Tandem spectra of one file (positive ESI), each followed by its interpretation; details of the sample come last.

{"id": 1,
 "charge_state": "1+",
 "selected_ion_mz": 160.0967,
 "peaks": [[132.9696, 1000], [100.0757, 989, "C5H10NO+ loss of C2H4O2"], [57.0703, 767, "C4H9+"], [76.0396, 701, "C2H6NO2+ loss of C5H8O"], [142.0862, 658, "C7H12NO2+ loss of H2O"], [72.0811, 555, "C4H10N+ loss of C3H4O3"], [150.9801, 468], [85.0650, 371, "C5H9O+ loss of C2H5NO2"], [98.0601, 344, "C5H8NO+ loss of C2H6O2"], [61.0401, 333], [114.0914, 298, "C6H12NO+ loss of CH2O2"], [160.0974, 286, "precursor"], [117.0699, 261], [68.0499, 217, "C4H6N+ loss of C3H8O3"], [114.1277, 194], [113.9637, 191], [118.0861, 173, "C5H12NO2+ loss of C2H2O"], [86.0603, 173, "C4H8NO+ loss of C3H6O2"]]}
Call: C7H14NO3+; most likely C7H13NO3 as [M+H]+. No structure assigned. Observed at 282 s.
Possible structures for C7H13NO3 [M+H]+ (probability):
Gly-C5:0, CCCCC(=O)NCC(=O)O (0.08)
Isovalerylglycine, CC(C)CC(=O)NCC(=O)O (0.04)
2-methylbutyrylglycine, CCC(C)C(=O)NCC(=O)O (0.03)
not listed (0.85)

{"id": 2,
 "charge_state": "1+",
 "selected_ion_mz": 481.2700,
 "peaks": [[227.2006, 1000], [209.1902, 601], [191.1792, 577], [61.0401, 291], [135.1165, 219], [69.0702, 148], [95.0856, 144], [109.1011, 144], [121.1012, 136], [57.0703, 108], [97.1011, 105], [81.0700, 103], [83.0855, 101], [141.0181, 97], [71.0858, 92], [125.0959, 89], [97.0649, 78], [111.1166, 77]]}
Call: Low-mass fragments fit 135.1165 C10H15+, 121.1012 C9H13+, 111.1166 C8H15+, 109.1011 C8H13+, 97.1011 C7H13+, 97.0649 C6H9O+, 95.0856 C7H11+, 83.0855 C6H11+, 81.0700 C6H9+, 71.0858 C5H11+, 69.0702 C5H9+, 57.0703 C4H9+. Tentative formulas, best first: C28H37N2O5+ (score 0.21, explains 100%). Observed at 284 s.

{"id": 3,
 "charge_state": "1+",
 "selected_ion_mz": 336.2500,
 "peaks": [[336.2511, 1000, "precursor"], [151.0756, 117, "C9H11O2+"], [123.1168, 84, "C9H15+"], [149.1323, 62, "C11H17+"], [192.0480, 61], [270.8268, 53], [301.1816, 49], [76.0394, 48, "C2H6NO2+"], [83.0858, 47, "C6H11+"], [95.0855, 47, "C7H11+"], [107.0851, 46, "C8H11+"], [231.7889, 46], [108.9424, 45]]}
Call: Best ion formula, uncertain: C18H35NNaO3+. This ion alone may not settle the call. Observed at 286 s.

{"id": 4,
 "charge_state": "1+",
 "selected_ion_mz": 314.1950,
 "peaks": [[149.0600, 1000, "C9H9O2+"], [85.0286, 384, "C4H5O2+"], [105.0336, 223, "C7H5O+"], [148.0609, 197, "C5H10NO4+"], [130.0499, 165, "C5H8NO3+"], [81.0698, 78, "C6H9+"], [255.1603, 72], [190.9858, 70], [102.0552, 68, "C4H8NO2+"], [93.0701, 67, "C7H9+"], [202.1084, 57], [61.0402, 49], [95.0856, 49, "C7H11+"], [83.0859, 46, "C6H11+"], [195.8143, 46]]}
Call: Best ion formula, uncertain: C16H28NO5+. Observed at 290 s.

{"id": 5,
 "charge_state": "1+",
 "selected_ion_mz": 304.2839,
 "peaks": [[304.2849, 1000, "precursor"], [256.2632, 359, "C16H34NO+ loss of CH4O2"], [58.0657, 96, "C3H8N+"], [122.0813, 92, "C4H12NO3+"], [123.1164, 80, "C9H15+"], [88.0758, 60, "C4H10NO+"], [230.1511, 59], [75.0621, 52]]}
Call: Tentatively N,N-bis(2-hydroxyethyl)tridecan-1-amine oxide, CCCCCCCCCCCCC[N+]([O-])(CCO)CCO or a related isomer (C17H37NO3, [M+H]+). Observed at 321 s.
Possible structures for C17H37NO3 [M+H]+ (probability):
N,N-bis(2-hydroxyethyl)tridecan-1-amine oxide, CCCCCCCCCCCCC[N+]([O-])(CCO)CCO (0.61)
not listed (0.39)

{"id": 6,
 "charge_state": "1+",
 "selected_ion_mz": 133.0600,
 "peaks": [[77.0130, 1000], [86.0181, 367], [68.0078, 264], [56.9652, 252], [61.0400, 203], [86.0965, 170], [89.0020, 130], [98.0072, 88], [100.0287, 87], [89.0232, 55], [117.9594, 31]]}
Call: Low-mass fragments fit 89.0232 C3H5O3+. Observed at 322 s.

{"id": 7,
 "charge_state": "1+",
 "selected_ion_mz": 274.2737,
 "peaks": [[274.2737, 1000, "precursor"], [88.0757, 103, "C4H10NO+"], [256.2639, 86, "C16H34NO+ loss of H2O"], [232.9282, 39], [106.0864, 37, "C4H12NO2+"], [203.1997, 23, "C12H27O2+ loss of C4H9N"], [84.9599, 20], [61.0400, 20], [70.0653, 19, "C4H8N+"], [133.8225, 19], [219.9671, 19], [73.0699, 19], [64.0121, 18], [110.0509, 17]]}
Call: The ion is C16H36NO2+. Observed at 357 s.
Possible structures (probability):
Palmitic acid, CCCCCCCCCCCCCCCC(=O)O as [M+NH4]+ (0.30)
Lauryldiethanolamine, CCCCCCCCCCCCN(CCO)CCO as [M+H]+ (0.17)
not listed (0.53)

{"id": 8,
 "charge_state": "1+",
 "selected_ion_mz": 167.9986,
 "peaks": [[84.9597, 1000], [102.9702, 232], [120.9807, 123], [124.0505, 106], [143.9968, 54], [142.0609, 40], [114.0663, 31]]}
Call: Likely inorganic or metal-containing ion. Observed at 358 s.

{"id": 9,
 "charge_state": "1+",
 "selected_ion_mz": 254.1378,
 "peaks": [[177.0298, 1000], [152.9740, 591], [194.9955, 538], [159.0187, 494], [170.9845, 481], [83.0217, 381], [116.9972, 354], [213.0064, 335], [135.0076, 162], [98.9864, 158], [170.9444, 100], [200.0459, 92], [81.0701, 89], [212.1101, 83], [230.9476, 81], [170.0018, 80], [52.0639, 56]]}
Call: Likely calcium adduct ion: CaC7H24N3O4+. Observed at 364 s.

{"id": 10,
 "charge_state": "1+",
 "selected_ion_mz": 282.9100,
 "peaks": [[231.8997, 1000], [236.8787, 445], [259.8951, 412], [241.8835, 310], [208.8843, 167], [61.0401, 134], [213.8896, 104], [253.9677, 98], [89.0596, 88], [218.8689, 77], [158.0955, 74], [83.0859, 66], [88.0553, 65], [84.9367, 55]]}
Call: Likely inorganic or metal-containing ion. Observed at 431 s.

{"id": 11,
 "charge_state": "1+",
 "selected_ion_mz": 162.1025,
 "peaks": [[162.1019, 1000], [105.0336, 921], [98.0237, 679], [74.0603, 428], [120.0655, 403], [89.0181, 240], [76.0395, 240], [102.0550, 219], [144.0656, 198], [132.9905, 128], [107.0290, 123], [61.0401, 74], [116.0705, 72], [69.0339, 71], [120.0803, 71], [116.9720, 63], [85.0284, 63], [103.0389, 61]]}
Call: Best ion formula, uncertain: C9H12N3+. The call may need more than this one scan. Much of the strong signal is not assigned to this ion. Observed at 457 s.

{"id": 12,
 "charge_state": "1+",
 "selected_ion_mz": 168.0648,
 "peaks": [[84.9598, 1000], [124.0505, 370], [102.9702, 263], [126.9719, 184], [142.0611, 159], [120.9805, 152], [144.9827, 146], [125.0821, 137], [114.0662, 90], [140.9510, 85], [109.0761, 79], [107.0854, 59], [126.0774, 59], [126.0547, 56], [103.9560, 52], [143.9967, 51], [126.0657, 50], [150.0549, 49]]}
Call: Likely calcium adduct ion: CaC2H14N3O3+. Observed at 470 s.

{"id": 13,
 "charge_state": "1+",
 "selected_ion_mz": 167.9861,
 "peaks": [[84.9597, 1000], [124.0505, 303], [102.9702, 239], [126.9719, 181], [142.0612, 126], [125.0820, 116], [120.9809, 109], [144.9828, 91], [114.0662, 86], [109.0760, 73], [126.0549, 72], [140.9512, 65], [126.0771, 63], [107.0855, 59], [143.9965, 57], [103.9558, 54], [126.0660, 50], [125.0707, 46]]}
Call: Likely inorganic or metal-containing ion. Observed at 474 s.

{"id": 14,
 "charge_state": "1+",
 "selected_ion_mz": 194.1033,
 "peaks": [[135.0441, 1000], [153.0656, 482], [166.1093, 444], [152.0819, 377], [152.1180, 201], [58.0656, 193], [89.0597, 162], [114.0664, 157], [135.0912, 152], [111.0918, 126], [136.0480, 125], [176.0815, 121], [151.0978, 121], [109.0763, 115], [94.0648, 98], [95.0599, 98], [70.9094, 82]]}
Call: Best ion formula, uncertain: C8H12N5O+. The call may need more than this one scan. Observed at 571 s.

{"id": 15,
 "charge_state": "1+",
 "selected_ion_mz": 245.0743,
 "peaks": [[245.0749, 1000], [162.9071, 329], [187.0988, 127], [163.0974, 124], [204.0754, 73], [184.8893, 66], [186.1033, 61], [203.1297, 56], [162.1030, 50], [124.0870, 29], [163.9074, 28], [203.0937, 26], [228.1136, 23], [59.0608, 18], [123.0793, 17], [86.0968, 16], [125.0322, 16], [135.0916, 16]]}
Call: Low-mass fragments fit 124.0870 C6H10N3+, 59.0608 C2H7N2+. Observed at 705 s.

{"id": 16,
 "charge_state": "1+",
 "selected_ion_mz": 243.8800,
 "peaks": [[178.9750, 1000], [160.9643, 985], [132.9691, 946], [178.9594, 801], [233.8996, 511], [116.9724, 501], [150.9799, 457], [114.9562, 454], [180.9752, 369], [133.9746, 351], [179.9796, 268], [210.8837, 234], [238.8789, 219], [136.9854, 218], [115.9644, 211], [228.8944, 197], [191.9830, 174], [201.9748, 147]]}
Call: Likely inorganic or metal-containing ion. Observed at 712 s.

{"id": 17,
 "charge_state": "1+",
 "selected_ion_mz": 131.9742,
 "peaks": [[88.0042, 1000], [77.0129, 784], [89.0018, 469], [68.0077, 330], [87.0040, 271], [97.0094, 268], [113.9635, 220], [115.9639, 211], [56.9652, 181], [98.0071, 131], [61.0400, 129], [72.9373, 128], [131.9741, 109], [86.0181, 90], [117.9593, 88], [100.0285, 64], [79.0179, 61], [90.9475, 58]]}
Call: Mass differences fit H2O to 113.9635. Observed at 724 s.

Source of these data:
Species: Homo sapiens
Instrument: Q Exactive
Preparation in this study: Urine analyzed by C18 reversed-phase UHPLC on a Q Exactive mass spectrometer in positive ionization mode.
Run details: clinical group: type 1 diabetes; method: C18 RP-UHPLC positive mode, Q Exactive; material: urine
Project: SEED Grants - - Urine
Keywords: GNPS, Urine, SEED Grants, Metabolomics
